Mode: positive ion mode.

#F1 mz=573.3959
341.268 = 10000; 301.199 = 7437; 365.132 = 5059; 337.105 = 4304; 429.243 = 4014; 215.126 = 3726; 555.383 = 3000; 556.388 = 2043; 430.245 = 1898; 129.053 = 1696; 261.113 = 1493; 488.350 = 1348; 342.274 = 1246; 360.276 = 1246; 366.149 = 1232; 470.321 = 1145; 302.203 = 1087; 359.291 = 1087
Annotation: Likely formula C31H56O9 ([M+H]+, ion C31H57O9+). This scan alone may not settle the call. Elutes at 7.5 min.
Assigned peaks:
- 129.053 C6H9O3+
- 215.126 C11H19O4+
- 261.113 C15H17O4+
- 301.199 C16H29O5+
- 341.268 C20H37O4+

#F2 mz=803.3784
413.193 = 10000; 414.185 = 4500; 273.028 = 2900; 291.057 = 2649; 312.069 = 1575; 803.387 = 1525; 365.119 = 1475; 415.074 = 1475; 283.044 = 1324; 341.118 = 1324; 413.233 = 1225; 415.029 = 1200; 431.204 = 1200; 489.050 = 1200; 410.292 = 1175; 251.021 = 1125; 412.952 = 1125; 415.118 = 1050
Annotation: Ion formula probably C44H62NaO8P2+. Another ion of the same compound would help confirm this. Elutes at 7.5 min.

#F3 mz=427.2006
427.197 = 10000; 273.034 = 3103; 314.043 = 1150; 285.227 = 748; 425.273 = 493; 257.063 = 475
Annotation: Ion formula probably C23H33NaO4P+. Another ion of the same compound would help confirm this. Elutes at 7.7 min.

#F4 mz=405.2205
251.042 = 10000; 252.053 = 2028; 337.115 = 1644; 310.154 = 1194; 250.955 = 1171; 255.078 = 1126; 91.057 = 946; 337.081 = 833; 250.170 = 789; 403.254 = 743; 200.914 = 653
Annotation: Ion formula probably C23H34O4P+. This scan alone may not settle the call. Some main peaks are unassigned, so the spectrum may be mixed. Elutes at 7.7 min.

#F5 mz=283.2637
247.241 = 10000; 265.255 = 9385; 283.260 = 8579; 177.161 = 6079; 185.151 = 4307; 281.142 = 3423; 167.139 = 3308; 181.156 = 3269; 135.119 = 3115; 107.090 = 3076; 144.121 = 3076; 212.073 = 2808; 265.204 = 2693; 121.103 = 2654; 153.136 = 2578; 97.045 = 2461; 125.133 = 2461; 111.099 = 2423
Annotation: Ion formula C18H35O2+; adduct and structure open. Some main peaks are unassigned, so the spectrum may be mixed. Elutes at 7.7 min.

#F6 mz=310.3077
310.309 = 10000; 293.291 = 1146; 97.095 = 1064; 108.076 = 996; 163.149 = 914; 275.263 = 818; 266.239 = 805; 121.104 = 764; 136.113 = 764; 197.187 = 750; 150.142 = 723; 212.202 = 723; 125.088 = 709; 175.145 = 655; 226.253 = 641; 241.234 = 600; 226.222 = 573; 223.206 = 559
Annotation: Ion formula probably C20H40NO+. This scan alone may not settle the call. Elutes at 7.8 min.

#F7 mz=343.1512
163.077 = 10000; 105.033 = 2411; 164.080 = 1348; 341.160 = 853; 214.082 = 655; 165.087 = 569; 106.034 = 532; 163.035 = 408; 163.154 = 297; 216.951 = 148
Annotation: Ion formula C20H23O5+; adduct and structure open. This scan alone may not settle the call. Some main peaks are unassigned, so the spectrum may be mixed. Elutes at 7.9 min.

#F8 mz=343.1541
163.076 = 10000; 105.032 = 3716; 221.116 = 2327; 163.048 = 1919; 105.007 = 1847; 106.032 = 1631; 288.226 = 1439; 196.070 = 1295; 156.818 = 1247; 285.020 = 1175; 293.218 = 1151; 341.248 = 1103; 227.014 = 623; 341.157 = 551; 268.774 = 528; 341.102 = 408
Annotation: Tentatively Di(propylene glycol) dibenzoate, CC(COCC(C)OC(=O)c1ccccc1)OC(=O)c1ccccc1 (C20H22O5, [M+H]+). Elutes at 7.9 min.
Assigned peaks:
- 105.032 C7H5O+
- 163.076 C10H11O2+
- 221.116 C13H17O3+
Ranked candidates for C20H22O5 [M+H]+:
- Di(propylene glycol) dibenzoate, CC(COCC(C)OC(=O)c1ccccc1)OC(=O)c1ccccc1, p=0.57
- 2-(2-benzoyloxypropoxy)propyl benzoate, CC(COC(=O)c1ccccc1)OCC(C)OC(=O)c1ccccc1, p=0.17
- 2-(1-benzoyloxypropan-2-yloxy)propyl benzoate, CC(COC(=O)c1ccccc1)OC(C)COC(=O)c1ccccc1, p=0.05
- none of these, p=0.21

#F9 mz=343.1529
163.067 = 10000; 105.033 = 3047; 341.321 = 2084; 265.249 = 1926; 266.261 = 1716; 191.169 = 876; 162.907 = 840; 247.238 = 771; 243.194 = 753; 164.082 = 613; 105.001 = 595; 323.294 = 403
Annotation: Ion formula C20H23O5+; adduct and structure open. This scan alone may not settle the call. Some main peaks are unassigned, so the spectrum may be mixed. Elutes at 8.0 min.

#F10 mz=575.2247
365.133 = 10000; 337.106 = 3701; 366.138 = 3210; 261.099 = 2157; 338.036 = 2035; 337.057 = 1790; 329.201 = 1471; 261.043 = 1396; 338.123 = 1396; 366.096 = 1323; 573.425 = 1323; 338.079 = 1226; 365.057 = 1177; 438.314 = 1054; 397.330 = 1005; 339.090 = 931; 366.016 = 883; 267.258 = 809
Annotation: Likely formula C31H36O9 ([M+Na]+, ion C31H36NaO9+). This scan alone may not settle the call. Elutes at 8.0 min.
Assigned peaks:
- 261.099 C11H17O7+
- 337.057 C15H13O9+
- 339.090 C19H15O6+
- 365.133 C20H22NaO5+

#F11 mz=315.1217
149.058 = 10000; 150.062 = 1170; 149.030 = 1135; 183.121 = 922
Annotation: [M+H]+ of C18H18O5, probably Diethylene glycol dibenzoate, O=C(OCCOCCOC(=O)c1ccccc1)c1ccccc1. This scan alone may not settle the call. Elutes at 8.3 min.
Assigned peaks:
- 149.058 C9H9O2+ (piece *CCOC(=O)c1ccccc1)
Ranked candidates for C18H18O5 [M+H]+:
- Diethylene glycol dibenzoate, O=C(OCCOCCOC(=O)c1ccccc1)c1ccccc1, p=0.71
- none of these, p=0.29

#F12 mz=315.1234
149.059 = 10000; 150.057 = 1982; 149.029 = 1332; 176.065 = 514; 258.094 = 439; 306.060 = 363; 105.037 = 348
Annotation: Tentatively Diethylene glycol dibenzoate, O=C(OCCOCCOC(=O)c1ccccc1)c1ccccc1 (C18H18O5, [M+H]+). Elutes at 8.3 min.
Assigned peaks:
- 149.059 C9H9O2+
Ranked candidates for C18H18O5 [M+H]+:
- Diethylene glycol dibenzoate, O=C(OCCOCCOC(=O)c1ccccc1)c1ccccc1, p=0.51
- none of these, p=0.49

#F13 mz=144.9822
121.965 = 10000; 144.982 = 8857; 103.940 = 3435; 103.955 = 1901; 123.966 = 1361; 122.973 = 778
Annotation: Ion formula probably C5H2N2NaS+. This scan alone may not settle the call. Some main peaks are unassigned, so the spectrum may be mixed. Elutes at 8.3 min.

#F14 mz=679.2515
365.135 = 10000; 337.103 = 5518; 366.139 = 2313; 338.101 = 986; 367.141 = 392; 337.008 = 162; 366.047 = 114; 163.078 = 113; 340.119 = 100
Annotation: Candidate ion formulas, none certain: C33H43O15+, score 0.10. Elutes at 8.4 min.

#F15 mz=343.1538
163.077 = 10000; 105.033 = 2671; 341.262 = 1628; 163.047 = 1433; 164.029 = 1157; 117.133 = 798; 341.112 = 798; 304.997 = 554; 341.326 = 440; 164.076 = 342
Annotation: Tentatively Di(propylene glycol) dibenzoate, CC(COCC(C)OC(=O)c1ccccc1)OC(=O)c1ccccc1 (C20H22O5, [M+H]+). Likely class: Benzene and substituted derivatives. This scan alone may not settle the call. Elutes at 8.5 min.
Assigned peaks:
- 105.033 C7H5O+
- 163.077 C10H11O2+
Ranked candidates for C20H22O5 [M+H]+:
- Di(propylene glycol) dibenzoate, CC(COCC(C)OC(=O)c1ccccc1)OC(=O)c1ccccc1, p=0.57
- 2-(2-benzoyloxypropoxy)propyl benzoate, CC(COC(=O)c1ccccc1)OCC(C)OC(=O)c1ccccc1, p=0.10
- 3-(3-benzoyloxypropoxy)propyl benzoate, O=C(OCCCOCCCOC(=O)c1ccccc1)c1ccccc1, p=0.09
- 2-(1-benzoyloxypropan-2-yloxy)propyl benzoate, CC(COC(=O)c1ccccc1)OC(C)COC(=O)c1ccccc1, p=0.08
- none of these, p=0.16

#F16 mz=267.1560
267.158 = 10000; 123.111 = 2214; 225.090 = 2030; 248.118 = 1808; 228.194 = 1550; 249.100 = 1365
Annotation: Ion formula C15H23O4+; adduct and structure open. This scan alone may not settle the call. Elutes at 8.5 min.

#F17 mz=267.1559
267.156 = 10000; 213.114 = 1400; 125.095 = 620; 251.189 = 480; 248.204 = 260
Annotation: Ion formula probably C15H23O4+. This scan alone may not settle the call. Elutes at 8.6 min.
Assigned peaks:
- 125.095 C8H13O+
- 213.114 C11H17O4+ loss of C4H6
- 267.156 precursor
Ranked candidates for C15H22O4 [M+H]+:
- CC1=COC2OC3(C)CCC4C(C)CCC1C24OO3, p=0.26
- none of these, p=0.74

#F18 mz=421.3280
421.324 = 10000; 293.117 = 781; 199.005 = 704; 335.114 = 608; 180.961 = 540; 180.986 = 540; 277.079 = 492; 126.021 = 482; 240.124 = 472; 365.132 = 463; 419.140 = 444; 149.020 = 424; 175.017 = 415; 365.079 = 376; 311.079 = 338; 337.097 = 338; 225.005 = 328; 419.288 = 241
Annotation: Ion formula probably C24H46NaO4+. Another ion of the same compound would help confirm this. Elutes at 8.6 min.

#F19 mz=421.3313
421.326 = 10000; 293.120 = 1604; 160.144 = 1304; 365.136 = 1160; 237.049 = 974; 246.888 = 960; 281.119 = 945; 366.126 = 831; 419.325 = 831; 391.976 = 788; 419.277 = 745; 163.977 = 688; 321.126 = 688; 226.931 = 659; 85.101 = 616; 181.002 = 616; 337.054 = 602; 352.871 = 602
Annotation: Low-mass fragments fit 160.144 C7H18N3O+, 85.101 C6H13+. Elutes at 8.6 min.

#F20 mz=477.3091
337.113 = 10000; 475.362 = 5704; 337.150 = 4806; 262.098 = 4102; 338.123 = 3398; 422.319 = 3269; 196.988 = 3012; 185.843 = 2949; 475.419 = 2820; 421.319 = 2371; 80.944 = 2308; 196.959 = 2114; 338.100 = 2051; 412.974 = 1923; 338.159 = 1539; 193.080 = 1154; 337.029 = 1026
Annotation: Ion formula probably C26H47NaO4P+. Another ion of the same compound would help confirm this. Elutes at 8.7 min.

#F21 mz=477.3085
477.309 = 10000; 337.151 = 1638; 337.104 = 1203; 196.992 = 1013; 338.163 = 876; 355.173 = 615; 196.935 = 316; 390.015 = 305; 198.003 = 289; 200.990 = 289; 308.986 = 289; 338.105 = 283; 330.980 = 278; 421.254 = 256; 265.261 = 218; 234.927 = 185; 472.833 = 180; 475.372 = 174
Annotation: Ion formula probably C26H47NaO4P+. Another ion of the same compound would help confirm this. Elutes at 8.7 min.

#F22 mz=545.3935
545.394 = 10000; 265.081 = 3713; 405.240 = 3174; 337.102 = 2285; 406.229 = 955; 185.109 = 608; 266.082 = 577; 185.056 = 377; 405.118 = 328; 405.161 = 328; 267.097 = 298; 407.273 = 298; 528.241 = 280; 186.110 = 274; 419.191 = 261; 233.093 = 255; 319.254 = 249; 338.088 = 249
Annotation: Ion formula probably C32H58KO4+. Another ion of the same compound would help confirm this. Elutes at 8.7 min.
Assigned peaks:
- 185.056 C7H14KO3+
- 233.093 C12H18KO2+
- 265.081 C12H18KO4+
- 267.097 C12H20KO4+
- 405.240 C22H38KO4+
- 545.394 precursor

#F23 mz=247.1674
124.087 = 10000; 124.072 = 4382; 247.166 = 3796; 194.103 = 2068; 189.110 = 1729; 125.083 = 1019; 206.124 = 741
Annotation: Ion formula probably C12H19N6+. This scan alone may not settle the call. Elutes at 8.8 min.
Assigned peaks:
- 124.087 C6H10N3+
- 125.083 C5H9N4+
- 247.166 precursor

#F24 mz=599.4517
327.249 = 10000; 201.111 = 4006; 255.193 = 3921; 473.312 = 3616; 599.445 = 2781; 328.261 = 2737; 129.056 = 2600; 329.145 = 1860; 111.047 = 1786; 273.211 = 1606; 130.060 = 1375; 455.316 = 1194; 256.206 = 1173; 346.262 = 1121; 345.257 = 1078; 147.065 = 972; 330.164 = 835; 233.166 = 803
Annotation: Ion formula C34H63O8+; adduct and structure open. This scan alone may not settle the call. Some main peaks are unassigned, so the spectrum may be mixed. Elutes at 8.8 min.

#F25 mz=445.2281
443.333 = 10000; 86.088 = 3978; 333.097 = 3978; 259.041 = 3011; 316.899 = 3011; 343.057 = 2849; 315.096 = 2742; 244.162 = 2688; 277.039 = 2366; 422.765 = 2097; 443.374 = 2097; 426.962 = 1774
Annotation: Ion formula probably C20H39NaO7P+. Another ion of the same compound would help confirm this. Some main peaks are unassigned, so the spectrum may be mixed. Elutes at 8.8 min.

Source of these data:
MS platform: maXis
This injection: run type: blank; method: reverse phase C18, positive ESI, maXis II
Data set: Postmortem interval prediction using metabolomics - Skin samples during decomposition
